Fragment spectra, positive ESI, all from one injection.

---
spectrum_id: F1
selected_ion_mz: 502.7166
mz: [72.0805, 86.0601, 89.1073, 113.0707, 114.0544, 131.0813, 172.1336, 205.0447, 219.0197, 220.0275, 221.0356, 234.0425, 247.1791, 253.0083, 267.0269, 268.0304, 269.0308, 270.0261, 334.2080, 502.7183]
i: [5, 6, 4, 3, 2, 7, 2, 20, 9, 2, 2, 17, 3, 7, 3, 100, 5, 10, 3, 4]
Low-mass fragments fit 131.0813 C5H11N2O2+, 86.0601 C4H8NO+, 72.0805 C4H10N+. No formula scored well. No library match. It comes off at 431 s.

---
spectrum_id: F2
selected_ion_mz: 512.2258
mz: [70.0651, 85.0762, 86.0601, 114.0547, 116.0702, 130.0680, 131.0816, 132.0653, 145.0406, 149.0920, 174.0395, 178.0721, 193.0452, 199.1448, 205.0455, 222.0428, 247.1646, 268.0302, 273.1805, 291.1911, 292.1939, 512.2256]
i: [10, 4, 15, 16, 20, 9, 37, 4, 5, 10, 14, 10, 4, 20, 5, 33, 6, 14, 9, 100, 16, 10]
Low-mass fragments fit 149.0920 C5H13N2O3+, 116.0702 C5H10NO2+, 114.0547 C5H8NO2+, 86.0601 C4H8NO+, 70.0651 C4H8N+. No formula scored well. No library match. It comes off at 447 s.

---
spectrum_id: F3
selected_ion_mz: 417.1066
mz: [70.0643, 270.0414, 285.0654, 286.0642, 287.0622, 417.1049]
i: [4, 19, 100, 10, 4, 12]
Losses from the precursor: C5H8O4 to 285.0654. Candidate ion formulas, none certain: C15H21N4O8S+, score 0.44. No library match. It comes off at 387 s.

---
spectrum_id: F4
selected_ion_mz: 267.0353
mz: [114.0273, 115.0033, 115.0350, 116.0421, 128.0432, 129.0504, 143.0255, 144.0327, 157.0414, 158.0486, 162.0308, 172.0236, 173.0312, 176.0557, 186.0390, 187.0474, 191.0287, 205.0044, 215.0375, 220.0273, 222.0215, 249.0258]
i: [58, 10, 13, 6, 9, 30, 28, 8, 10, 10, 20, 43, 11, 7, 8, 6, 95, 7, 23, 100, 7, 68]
Losses from the precursor: H2O to 249.0258. Low-mass fragments fit 115.0033 C4H3O4+. No formula scored well. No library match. It comes off at 382 s.

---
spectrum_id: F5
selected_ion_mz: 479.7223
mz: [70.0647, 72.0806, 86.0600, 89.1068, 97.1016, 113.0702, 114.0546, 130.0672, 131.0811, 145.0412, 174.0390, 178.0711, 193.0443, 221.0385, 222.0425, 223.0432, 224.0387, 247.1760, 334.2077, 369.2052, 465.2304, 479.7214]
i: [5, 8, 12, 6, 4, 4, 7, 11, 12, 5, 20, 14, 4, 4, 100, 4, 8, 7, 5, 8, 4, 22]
Low-mass fragments fit 131.0811 C5H11N2O2+, 114.0546 C5H8NO2+, 89.1068 C4H13N2+, 86.0600 C4H8NO+, 72.0806 C4H10N+. No formula scored well. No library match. It comes off at 389 s.

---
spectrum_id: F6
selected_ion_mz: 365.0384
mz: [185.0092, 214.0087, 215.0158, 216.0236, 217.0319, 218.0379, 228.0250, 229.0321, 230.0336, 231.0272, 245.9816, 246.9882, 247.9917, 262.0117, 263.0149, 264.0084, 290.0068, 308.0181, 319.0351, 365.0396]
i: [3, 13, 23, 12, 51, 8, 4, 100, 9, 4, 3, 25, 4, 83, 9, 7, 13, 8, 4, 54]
Losses from the precursor: C2H5NO2 to 290.0068. Candidate ion formulas, none certain: C10H13N4O9S+, score 0.53. The first would be C10H12N4O9S as [M+H]+. Assuming C10H13N4O9S+: main product ions: 308.0181 C8H10N3O8S+, 290.0068 C8H8N3O7S+, 264.0084 C6H6N3O9+, 262.0117 C7H8N3O6S+, 216.0236 C6H6N3O6+, 214.0087 C6H4N3O6+. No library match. It comes off at 443 s.

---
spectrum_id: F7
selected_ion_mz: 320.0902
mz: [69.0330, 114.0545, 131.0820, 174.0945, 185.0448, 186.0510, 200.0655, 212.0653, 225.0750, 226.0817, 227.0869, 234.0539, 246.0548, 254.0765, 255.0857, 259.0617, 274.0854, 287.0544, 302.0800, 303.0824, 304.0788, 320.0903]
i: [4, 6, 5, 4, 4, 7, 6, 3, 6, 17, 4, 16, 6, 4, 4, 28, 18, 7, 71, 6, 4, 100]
Losses from the precursor: H2O to 302.0800, CH2O2 to 274.0854. Candidate ion formulas, none certain: C11H18N3O6S+, score 0.64. The first would be C11H17N3O6S as [M+H]+. Assuming C11H18N3O6S+: main product ions: 302.0800 C11H16N3O5S+, 274.0854 C10H16N3O4S+, 254.0765 C10H12N3O5+, 246.0548 C8H12N3O4S+, 234.0539 C7H12N3O4S+, 226.0817 C9H12N3O4+, 212.0653 C8H10N3O4+, 200.0655 C7H10N3O4+, 186.0510 C6H8N3O4+, 185.0448 C8H9O5+, 174.0945 C8H16NOS+, 131.0820 C5H11N2O2+, 114.0545 C5H8NO2+, 69.0330 C4H5O+. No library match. It comes off at 428 s.

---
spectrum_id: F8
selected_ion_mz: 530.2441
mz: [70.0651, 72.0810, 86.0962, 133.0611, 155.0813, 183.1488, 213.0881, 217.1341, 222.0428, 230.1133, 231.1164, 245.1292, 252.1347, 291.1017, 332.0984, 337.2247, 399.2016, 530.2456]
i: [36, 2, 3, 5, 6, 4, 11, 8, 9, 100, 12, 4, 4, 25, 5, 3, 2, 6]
Low-mass fragments fit 155.0813 C7H11N2O2+, 70.0651 C4H8N+. Commonly read as 70.0651 (proline immonium), though other structures fit. No formula scored well. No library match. It comes off at 403 s.

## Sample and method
Organism: Burkholderia cenocepacia
MS platform: impact II
Preparation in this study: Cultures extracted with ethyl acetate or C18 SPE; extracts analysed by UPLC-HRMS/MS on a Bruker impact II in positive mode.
Extract: C18 SPE
Method: positive mode, impact II
Genotype: hmgA mutant (pyomelanin-producing)
Strain: K56-2
Medium: M9 minimal medium
Data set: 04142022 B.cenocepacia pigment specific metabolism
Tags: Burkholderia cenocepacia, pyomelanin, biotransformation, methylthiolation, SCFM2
